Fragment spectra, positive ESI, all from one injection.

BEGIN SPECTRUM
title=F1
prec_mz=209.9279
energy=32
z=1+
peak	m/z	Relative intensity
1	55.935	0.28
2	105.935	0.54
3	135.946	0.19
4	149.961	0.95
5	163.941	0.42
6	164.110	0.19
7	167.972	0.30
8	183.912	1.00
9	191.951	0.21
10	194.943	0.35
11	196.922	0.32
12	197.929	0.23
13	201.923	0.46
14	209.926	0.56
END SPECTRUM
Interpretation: Reads as inorganic or metal-containing ion. tR 1 s.

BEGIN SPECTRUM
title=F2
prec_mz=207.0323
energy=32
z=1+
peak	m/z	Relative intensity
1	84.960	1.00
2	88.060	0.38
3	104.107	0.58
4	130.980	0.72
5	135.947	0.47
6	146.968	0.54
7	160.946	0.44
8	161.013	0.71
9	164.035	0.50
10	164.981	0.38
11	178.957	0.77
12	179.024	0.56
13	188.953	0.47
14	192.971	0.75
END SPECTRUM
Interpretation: Reads as inorganic or metal-containing ion. tR 1 s.

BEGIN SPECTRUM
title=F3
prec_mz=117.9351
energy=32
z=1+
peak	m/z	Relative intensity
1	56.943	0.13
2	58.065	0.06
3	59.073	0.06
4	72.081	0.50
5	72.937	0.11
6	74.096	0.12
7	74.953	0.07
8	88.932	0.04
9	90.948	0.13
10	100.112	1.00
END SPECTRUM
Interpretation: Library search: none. No formula scored well. The spectrum may be mixed. tR 1 s.

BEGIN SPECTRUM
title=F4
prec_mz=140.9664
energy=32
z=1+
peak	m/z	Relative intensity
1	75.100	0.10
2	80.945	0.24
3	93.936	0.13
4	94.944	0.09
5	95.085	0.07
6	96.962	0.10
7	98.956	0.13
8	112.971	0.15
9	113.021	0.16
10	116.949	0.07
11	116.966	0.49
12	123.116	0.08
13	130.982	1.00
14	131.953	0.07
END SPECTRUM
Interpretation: Reads as inorganic or metal-containing ion. The spectrum may be mixed. tR 1 s.

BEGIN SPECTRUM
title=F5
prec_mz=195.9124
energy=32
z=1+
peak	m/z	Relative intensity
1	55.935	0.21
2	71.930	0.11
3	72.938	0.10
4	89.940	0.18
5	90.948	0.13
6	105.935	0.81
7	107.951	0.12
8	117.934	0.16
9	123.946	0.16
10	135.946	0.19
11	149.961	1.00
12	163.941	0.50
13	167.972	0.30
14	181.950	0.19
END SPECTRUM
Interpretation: Reads as inorganic or metal-containing ion. tR 1 s.

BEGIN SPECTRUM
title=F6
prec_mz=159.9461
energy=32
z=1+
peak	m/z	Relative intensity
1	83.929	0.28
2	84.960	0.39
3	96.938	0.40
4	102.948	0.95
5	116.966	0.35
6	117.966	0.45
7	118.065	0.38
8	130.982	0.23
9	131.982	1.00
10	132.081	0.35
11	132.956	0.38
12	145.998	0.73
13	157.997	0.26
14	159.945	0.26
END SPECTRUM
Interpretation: Reads as inorganic or metal-containing ion. tR 1 s.

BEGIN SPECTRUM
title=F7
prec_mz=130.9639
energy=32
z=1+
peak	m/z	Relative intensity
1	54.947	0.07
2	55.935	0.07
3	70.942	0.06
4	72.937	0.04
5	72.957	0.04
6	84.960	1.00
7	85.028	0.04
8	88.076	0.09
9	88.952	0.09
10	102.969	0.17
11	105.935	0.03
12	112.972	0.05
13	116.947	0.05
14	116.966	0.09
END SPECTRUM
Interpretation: Reads as inorganic or metal-containing ion. The spectrum may be mixed. tR 1 s.

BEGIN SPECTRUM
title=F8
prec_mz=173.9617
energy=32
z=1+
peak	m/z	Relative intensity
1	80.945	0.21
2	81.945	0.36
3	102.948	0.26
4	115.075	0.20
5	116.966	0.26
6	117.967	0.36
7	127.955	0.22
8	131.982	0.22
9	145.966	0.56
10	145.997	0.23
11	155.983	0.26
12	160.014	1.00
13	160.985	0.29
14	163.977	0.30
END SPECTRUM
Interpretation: Reads as inorganic or metal-containing ion. tR 1 s.

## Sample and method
Sample origin: Homo sapiens
MS platform: Thermo Q Exactive HF-X Orbitrap
Preparation in this study: Seminal plasma (50 µL) extracted with methanol containing tryptophan-d5, dried, reconstituted in water-methanol; reversed-phase UPLC HSS T3 C18, Q Exactive HF-X Orbitrap.
Clinical group: normal semen quality
Birth outcome: Live birth
Material: seminal plasma
Sample: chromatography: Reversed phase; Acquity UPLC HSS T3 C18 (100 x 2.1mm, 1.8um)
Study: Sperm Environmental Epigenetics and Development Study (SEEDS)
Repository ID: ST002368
